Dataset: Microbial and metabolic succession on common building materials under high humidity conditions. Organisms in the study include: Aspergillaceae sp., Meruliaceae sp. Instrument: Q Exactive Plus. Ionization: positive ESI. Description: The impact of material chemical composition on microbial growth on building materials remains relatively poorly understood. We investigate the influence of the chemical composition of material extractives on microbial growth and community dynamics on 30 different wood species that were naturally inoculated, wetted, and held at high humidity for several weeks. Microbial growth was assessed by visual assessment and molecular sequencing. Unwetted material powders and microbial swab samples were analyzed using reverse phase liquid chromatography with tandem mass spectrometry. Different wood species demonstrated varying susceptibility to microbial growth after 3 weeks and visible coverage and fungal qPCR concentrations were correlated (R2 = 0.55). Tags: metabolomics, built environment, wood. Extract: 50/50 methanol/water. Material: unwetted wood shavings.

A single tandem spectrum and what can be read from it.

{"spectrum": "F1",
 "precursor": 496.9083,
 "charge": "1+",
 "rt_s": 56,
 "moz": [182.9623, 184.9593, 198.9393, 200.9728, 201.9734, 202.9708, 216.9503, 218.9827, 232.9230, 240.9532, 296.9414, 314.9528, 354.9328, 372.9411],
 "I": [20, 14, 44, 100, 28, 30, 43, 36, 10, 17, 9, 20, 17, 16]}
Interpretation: Reads as inorganic or metal-containing ion.
